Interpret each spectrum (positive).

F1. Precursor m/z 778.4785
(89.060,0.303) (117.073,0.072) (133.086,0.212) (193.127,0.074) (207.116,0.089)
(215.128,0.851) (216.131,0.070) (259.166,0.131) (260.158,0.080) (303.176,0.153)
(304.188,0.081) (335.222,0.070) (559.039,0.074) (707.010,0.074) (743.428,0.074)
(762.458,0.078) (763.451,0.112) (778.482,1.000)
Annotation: C35H72NO17+; most likely C35H68O17 as [M+NH4]+. No structure assigned. A better scan would help confirm this. Estimated probability 0.91. Eluted at 243 s.
Assigned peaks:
89.060 C4H9O2+
207.116 C16H15+
215.128 C11H19O4+
304.188 C18H26NO3+
335.222 C20H31O4+
778.482 precursor
Structure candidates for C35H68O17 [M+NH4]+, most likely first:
O=C(O)CCCCCCCC(=O)OCCOCCOCCOCCOCCOCCOCCOCCOCCOCCOCCOCCOCCO (in silico) (18%)
not listed (82%)

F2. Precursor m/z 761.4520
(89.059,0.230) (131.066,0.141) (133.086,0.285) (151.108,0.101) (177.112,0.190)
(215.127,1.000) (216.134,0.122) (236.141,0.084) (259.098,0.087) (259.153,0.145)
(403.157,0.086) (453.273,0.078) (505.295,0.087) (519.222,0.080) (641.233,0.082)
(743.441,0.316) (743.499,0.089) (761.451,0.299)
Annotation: C35H69O17+; most likely C35H68O17 as [M+H]+. No structure assigned. A better scan would help confirm this. Estimated probability 0.87. Eluted at 243 s.
Assigned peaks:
89.059 C4H9O2+
215.127 C11H19O4+
259.098 C15H15O4+
259.153 C13H23O5+
403.157 C18H27O10+
743.441 C35H67O16+ (loss of H2O)
761.451 precursor
Structure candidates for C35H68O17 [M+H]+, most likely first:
O=C(O)CCCCCCCC(=O)OCCOCCOCCOCCOCCOCCOCCOCCOCCOCCOCCOCCOCCO (in silico) (15%)
not listed (85%)

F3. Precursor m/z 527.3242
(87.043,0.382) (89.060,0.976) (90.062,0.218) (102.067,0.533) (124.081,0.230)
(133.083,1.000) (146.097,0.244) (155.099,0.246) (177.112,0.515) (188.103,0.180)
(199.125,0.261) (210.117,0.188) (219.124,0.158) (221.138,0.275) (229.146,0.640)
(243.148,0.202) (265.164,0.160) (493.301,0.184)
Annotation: Ion formula probably C28H47O9+. A better scan would help confirm this. Much of the strong signal is not assigned to this ion. Eluted at 243 s.

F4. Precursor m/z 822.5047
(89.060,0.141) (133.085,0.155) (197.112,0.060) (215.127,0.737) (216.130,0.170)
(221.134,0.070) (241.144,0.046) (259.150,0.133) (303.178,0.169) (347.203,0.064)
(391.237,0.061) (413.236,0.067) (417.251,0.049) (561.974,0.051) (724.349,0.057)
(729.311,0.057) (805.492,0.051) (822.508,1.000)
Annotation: C37H76NO18+; most likely C37H72O18 as [M+NH4]+. No structure assigned. A better scan would help confirm this. Estimated probability 0.86. Eluted at 243 s.
Assigned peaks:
89.060 C4H9O2+
215.127 C11H19O4+
241.144 C13H21O4+
413.236 C18H37O10+
822.508 precursor
Structure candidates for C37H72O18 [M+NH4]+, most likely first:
O=C(O)CCCCCCCC(=O)OCCOCCOCCOCCOCCOCCOCCOCCOCCOCCOCCOCCOCCOCCO (in silico) (16%)
not listed (84%)

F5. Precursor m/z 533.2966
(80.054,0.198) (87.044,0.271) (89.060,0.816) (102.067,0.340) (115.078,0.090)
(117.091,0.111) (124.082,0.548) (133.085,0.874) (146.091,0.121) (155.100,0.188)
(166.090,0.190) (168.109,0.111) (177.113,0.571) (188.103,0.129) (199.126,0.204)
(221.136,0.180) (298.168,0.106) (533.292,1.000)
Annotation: Ion formula probably C26H45O11+. A better scan would help confirm this. Estimated probability 0.82. Eluted at 244 s.
Assigned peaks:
87.044 C4H7O2+
89.060 C4H9O2+
117.091 C6H13O2+
533.292 precursor

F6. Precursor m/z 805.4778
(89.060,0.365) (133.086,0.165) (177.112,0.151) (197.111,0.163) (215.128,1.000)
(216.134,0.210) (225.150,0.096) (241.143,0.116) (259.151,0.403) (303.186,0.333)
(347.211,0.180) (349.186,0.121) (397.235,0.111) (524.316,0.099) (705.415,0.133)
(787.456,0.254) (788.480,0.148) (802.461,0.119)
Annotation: Ion formula probably C37H73O18+. A better scan would help confirm this. Estimated probability 0.64. Eluted at 244 s.
Assigned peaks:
89.060 C4H9O2+
215.128 C11H19O4+
241.143 C13H21O4+
349.186 C16H29O8+
397.235 C25H33O4+

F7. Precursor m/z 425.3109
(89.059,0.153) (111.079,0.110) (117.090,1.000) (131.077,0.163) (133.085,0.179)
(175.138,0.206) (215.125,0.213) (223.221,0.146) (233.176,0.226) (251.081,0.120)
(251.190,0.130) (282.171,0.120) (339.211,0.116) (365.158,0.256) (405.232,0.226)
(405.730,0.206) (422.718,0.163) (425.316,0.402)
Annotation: Tentatively PPG (7), CC(O)COC(C)COC(C)COC(C)COC(C)COC(C)COC(C)CO (C21H44O8, [M+H]+). Eluted at 244 s.

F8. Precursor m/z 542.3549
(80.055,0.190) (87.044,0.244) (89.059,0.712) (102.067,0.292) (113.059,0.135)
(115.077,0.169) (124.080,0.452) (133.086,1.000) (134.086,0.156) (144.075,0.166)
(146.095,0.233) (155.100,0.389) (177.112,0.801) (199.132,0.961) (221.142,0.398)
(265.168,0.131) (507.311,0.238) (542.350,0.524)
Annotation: Ion formula probably C25H52NO11+. A better scan would help confirm this. Estimated probability 0.79. Eluted at 245 s.
Assigned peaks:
87.044 C4H7O2+
89.059 C4H9O2+
113.059 C6H9O2+
199.132 C11H19O3+
221.142 C13H19NO2+•
265.168 C15H23NO3+•
542.350 precursor

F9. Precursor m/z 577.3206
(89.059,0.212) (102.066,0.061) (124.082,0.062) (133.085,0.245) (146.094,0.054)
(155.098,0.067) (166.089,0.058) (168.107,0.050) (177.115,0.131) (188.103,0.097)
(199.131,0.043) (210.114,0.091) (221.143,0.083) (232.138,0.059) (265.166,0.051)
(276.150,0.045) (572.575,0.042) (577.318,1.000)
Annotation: Ion formula probably C28H49O12+. A better scan would help confirm this. Eluted at 245 s.

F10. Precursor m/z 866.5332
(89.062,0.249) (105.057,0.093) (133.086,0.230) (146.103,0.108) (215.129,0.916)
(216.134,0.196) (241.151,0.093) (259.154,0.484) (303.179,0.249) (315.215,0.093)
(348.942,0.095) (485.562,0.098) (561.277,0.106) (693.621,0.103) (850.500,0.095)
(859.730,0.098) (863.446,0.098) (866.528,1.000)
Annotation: The ion is C39H80NO19+. A better scan would help confirm this. Estimated probability 0.93. Eluted at 245 s.
Assigned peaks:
215.129 C14H17NO+•
259.154 C13H23O5+
303.179 C15H27O6+
315.215 C17H31O5+
561.277 C23H45O15+
850.500 C38H76NO19+ (loss of CH4)
866.528 precursor

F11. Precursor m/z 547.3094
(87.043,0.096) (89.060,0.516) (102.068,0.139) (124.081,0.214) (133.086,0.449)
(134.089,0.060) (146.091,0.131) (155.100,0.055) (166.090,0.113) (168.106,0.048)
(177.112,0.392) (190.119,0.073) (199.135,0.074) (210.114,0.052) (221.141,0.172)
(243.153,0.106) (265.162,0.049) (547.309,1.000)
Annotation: Ion formula probably C27H47O11+. A better scan would help confirm this. Estimated probability 0.79. Eluted at 246 s.
Assigned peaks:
87.043 C4H7O2+
89.060 C4H9O2+
547.309 precursor

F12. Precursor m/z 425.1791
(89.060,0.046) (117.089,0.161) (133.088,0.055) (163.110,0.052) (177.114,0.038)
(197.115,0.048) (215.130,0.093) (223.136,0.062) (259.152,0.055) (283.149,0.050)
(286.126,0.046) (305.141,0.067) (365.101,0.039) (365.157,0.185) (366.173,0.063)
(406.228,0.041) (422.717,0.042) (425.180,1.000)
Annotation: Ion formula probably C19H30NaO9+. A better scan would help confirm this. Eluted at 246 s.

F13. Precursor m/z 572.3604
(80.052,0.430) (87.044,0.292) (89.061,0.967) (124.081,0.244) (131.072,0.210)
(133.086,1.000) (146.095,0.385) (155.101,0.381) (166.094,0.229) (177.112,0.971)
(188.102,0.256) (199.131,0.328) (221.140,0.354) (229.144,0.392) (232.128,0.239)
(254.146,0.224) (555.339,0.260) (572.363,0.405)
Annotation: Ion formula probably C26H54NO12+. A better scan would help confirm this. Eluted at 246 s.

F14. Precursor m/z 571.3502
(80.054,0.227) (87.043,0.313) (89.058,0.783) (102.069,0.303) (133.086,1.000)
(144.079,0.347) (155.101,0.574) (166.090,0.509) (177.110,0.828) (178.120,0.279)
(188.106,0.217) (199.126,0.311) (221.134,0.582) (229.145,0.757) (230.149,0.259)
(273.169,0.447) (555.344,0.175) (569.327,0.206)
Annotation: Ion formula probably C30H51O10+. A better scan would help confirm this. Eluted at 246 s.

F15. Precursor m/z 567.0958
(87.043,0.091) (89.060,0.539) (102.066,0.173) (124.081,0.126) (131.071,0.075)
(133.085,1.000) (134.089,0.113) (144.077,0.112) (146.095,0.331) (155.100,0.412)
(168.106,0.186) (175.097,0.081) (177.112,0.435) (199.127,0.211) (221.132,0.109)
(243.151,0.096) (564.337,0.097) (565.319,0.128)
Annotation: Fragments with one fitting formula: 89.060 C4H9O2+, 87.043 C4H7O2+. Possible markers: 89.060 (polyethylene glycol unit). Eluted at 246 s.

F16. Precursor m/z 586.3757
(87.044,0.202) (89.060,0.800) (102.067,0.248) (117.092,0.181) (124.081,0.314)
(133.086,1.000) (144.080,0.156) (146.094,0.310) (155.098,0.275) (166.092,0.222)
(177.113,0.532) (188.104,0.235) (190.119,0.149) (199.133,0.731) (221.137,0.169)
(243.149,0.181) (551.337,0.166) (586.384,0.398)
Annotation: Ion formula probably C27H56NO12+. A better scan would help confirm this. Estimated probability 0.63. Eluted at 247 s.
Assigned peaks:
87.044 C4H7O2+
89.060 C4H9O2+
199.133 C11H19O3+
221.137 C10H21O5+
586.384 precursor

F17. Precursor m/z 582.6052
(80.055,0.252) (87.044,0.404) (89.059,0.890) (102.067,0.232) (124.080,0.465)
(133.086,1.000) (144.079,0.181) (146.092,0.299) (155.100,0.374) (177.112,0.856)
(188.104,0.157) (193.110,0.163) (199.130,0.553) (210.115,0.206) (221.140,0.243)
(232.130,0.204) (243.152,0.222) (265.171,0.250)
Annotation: Fragments with one fitting formula: 89.059 C4H9O2+, 87.044 C4H7O2+. Possible markers: 89.059 (polyethylene glycol unit). Eluted at 247 s.

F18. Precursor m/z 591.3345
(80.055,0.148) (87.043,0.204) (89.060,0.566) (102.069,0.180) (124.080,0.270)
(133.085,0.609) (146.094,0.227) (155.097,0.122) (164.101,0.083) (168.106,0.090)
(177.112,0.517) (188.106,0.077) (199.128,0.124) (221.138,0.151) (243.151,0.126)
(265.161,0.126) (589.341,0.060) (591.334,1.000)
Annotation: Fragments with one fitting formula: 89.060 C4H9O2+, 87.043 C4H7O2+. Possible markers: 89.060 (polyethylene glycol unit). Eluted at 248 s.

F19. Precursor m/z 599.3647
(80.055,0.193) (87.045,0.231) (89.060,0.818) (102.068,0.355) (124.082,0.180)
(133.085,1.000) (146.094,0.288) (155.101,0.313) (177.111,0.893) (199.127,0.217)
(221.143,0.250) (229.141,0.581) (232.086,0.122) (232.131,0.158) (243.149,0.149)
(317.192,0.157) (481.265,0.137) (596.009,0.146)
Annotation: Ion formula probably C28H55O13+. A better scan would help confirm this. Estimated probability 0.80. Eluted at 248 s.
Assigned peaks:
89.060 C4H9O2+
232.086 C17H12O+•
481.265 C22H41O11+ (loss of C6H14O2)
Structure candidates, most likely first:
HO-PEG14-OH, OCCOCCOCCOCCOCCOCCOCCOCCOCCOCCOCCOCCOCCOCCO as [M+H-2H2O]+ (23%)
CCCCCC(=O)OCCOCCOCCOCCOCCOCCOCCOCCOCCOCCC(=O)OC as [M+H]+ (5%)
CCCCCC(=O)OCCOCCOCCOCCOCCOCCOCCOCCOCCOCCOC(C)=O as [M+H]+ (3%)
not listed (69%)

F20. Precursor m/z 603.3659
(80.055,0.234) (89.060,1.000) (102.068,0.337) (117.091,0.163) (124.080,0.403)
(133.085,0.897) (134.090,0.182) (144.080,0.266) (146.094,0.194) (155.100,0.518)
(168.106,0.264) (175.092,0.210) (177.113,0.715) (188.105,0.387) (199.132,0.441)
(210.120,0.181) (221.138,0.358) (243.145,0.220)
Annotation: Fragments with one fitting formula: 144.080 C10H10N+, 89.060 C4H9O2+. Possible markers: 89.060 (polyethylene glycol unit). Eluted at 248 s.

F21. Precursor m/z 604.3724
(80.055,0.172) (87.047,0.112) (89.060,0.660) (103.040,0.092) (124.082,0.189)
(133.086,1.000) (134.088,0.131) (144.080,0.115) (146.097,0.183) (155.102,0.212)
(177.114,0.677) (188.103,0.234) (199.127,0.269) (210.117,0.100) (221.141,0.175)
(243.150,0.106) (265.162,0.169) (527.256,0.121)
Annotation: Fragments with one fitting formula: 146.097 C10H12N+, 144.080 C10H10N+, 89.060 C4H9O2+. Possible markers: 89.060 (polyethylene glycol unit). Eluted at 249 s.

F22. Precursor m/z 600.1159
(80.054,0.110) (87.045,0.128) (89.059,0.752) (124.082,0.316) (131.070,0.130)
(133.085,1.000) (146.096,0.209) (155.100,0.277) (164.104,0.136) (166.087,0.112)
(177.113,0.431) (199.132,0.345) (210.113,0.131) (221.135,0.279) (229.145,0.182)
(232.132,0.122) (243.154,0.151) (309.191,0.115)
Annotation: Fragments with one fitting formula: 146.096 C10H12N+, 89.059 C4H9O2+, 87.045 C4H7O2+. Possible markers: 89.059 (polyethylene glycol unit). Eluted at 249 s.

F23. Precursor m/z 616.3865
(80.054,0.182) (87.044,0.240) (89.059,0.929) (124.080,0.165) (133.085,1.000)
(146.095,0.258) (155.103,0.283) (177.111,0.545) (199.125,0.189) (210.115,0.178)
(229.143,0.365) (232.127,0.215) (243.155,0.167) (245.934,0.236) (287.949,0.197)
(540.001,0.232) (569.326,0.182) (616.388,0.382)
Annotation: Ion formula probably C28H58NO13+. A better scan would help confirm this. Eluted at 249 s.

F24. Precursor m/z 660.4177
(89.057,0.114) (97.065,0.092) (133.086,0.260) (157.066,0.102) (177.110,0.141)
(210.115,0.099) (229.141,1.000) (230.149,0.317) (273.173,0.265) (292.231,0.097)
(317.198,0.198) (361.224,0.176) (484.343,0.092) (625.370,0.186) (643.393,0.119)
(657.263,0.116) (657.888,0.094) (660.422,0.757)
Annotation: Fragments with one fitting formula: 97.065 C6H9O+. Eluted at 250 s.

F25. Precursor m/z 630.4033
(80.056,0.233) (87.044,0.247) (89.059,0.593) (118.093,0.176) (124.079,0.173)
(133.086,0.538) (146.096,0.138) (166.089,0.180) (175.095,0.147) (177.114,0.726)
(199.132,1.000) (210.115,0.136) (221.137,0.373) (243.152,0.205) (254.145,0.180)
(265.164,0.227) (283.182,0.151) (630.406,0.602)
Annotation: Ion formula probably C29H60NO13+. A better scan would help confirm this. Estimated probability 0.82. Eluted at 250 s.
Assigned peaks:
87.044 C4H7O2+
89.059 C4H9O2+
175.095 C8H15O4+
199.132 C11H19O3+
221.137 C10H21O5+
265.164 C12H25O6+
630.406 precursor

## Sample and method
Species: Homo sapiens
MS platform: maXis impact HD
Preparation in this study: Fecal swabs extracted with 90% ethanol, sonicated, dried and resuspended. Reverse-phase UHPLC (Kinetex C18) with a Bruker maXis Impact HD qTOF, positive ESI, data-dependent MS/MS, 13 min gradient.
Material: stool (fecal swab)
Method: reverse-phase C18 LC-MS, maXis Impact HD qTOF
Extract: 90% ethanol-water
Title: American Gut Phase 1 - Metabolomics
Repository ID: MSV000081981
